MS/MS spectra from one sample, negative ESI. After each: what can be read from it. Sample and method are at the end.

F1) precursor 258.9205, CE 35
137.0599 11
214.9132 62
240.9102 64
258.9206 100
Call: Reads as inorganic or metal-containing ion. A better scan would help confirm this. (p = 0.78). It comes off at 1517 s.

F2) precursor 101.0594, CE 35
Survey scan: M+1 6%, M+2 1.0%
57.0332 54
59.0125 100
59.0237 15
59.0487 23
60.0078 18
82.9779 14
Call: Losses from the precursor: C2H2O to 59.0487, C3H6 to 59.0125. It comes off at 1520 s.

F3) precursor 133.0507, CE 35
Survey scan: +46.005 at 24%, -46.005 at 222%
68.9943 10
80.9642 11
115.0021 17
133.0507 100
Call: Best ion formula, uncertain: C5H9O4-. A better scan would help confirm this. It comes off at 1524 s.

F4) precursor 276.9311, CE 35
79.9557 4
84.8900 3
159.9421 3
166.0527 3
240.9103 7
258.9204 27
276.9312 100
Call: Losses from the precursor: H2O to 258.9204, 2 H2O to 240.9103. It comes off at 1524 s.

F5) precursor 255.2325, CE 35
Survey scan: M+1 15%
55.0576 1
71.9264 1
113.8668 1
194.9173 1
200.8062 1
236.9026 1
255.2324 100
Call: Best ion formula, uncertain: C16H31O2-. It comes off at 1527 s.

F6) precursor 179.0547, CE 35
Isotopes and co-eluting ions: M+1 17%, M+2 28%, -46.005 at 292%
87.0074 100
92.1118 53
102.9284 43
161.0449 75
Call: Best ion formula, uncertain: C6H11O6-. Another ion of the same compound would help confirm this. It comes off at 1531 s.

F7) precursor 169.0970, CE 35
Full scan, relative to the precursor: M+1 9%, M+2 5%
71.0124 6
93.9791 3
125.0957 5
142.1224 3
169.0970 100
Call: Composition C8H13N2O2-; not identified further. A better scan would help confirm this. It comes off at 1535 s.

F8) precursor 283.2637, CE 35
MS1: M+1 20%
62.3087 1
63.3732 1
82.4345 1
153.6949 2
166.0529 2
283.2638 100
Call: Composition C18H35O2-; not identified further. A better scan would help confirm this. It comes off at 1538 s.

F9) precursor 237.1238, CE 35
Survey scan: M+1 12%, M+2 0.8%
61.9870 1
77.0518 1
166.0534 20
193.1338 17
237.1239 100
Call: Best ion formula, uncertain: C12H17N2O3-. A better scan would help confirm this. It comes off at 1542 s.

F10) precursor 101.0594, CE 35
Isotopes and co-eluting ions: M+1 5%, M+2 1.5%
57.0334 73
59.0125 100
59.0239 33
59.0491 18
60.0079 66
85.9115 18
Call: Losses from the precursor: C2H2O to 59.0491, C3H6 to 59.0125. It comes off at 1545 s.

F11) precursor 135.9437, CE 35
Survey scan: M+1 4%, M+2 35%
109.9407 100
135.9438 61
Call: Reads as inorganic or metal-containing ion. (p = 0.65). It comes off at 1546 s.

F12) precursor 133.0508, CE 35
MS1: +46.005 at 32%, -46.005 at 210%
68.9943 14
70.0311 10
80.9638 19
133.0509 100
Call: Best ion formula, uncertain: C5H9O4-. It comes off at 1549 s.

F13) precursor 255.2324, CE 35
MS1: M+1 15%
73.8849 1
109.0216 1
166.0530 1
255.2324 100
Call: Composition C16H31O2-; not identified further. It comes off at 1553 s.

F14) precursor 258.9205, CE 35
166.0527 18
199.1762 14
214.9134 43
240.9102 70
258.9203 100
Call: Reads as inorganic or metal-containing ion. A better scan would help confirm this. (p = 0.78). It comes off at 1553 s.

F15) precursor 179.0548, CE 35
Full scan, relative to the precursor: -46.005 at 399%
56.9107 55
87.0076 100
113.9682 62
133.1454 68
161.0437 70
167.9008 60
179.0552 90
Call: Best ion formula, uncertain: C6H11O6-. Another ion of the same compound would help confirm this. It comes off at 1560 s.

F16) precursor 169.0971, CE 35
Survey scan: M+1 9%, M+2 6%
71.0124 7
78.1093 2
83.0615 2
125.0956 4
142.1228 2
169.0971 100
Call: Composition C8H13N2O2-; not identified further. A better scan would help confirm this. It comes off at 1560 s.

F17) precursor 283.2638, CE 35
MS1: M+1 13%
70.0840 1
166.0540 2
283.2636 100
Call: Composition C18H35O2-; not identified further. A better scan would help confirm this. It comes off at 1564 s.

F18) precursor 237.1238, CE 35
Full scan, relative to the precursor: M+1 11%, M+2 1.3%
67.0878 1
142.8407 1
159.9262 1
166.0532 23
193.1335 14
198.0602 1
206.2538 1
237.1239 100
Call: Best ion formula, uncertain: C12H17N2O3-. A better scan would help confirm this. It comes off at 1567 s.

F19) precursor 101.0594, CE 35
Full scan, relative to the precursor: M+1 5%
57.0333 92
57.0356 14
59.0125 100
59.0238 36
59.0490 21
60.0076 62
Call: Losses from the precursor: C2H2O to 59.0490, C3H6 to 59.0125. It comes off at 1571 s.

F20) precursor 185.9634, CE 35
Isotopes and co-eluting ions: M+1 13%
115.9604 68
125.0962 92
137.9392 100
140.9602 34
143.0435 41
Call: Reads as inorganic or metal-containing ion. (p = 0.65). It comes off at 1571 s.

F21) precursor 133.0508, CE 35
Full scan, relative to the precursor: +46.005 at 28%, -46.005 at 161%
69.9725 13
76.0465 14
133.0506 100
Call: Best ion formula, uncertain: C5H9O4-. A better scan would help confirm this. It comes off at 1574 s.

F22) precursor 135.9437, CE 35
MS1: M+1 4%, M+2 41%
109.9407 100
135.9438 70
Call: Reads as inorganic or metal-containing ion. (p = 0.65). It comes off at 1575 s.

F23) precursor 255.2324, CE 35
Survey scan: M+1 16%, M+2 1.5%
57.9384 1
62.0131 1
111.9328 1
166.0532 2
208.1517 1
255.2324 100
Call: Best ion formula, uncertain: C16H31O2-. It comes off at 1578 s.

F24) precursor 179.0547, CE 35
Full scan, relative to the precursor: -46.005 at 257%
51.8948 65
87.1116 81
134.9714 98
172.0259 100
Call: Best ion formula, uncertain: C6H11O6-. Another ion of the same compound would help confirm this. Some main peaks are unassigned, so the spectrum may be mixed. It comes off at 1585 s.

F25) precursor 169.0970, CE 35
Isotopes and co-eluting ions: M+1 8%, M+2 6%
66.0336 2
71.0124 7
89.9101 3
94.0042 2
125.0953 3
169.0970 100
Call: Composition C8H13N2O2-; not identified further. A better scan would help confirm this. It comes off at 1585 s.

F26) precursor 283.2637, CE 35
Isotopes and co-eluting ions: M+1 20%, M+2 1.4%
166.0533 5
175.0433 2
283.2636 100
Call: Composition C18H35O2-; not identified further. A better scan would help confirm this. It comes off at 1589 s.

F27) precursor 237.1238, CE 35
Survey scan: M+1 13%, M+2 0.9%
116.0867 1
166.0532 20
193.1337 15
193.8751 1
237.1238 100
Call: Best ion formula, uncertain: C12H17N2O3-. It comes off at 1592 s.

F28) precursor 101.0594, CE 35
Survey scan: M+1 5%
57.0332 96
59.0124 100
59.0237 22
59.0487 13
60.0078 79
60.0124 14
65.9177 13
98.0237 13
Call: Losses from the precursor: C2H2O to 59.0487, C3H6 to 59.0124. It comes off at 1595 s.

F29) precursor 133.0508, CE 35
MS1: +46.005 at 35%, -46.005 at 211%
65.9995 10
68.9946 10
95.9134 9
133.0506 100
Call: Best ion formula, uncertain: C5H9O4-. It comes off at 1599 s.

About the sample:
Organism: Mus musculus
MS platform: Thermo Q Exactive Orbitrap
Genotype: Akita diabetic dam
Time: embryonic day 18
Material: fetal brain
Treatment: 13C-glucose infusion of dam for 3 hours
Health: diabetic pregnancy (hyperglycemic)
Dataset: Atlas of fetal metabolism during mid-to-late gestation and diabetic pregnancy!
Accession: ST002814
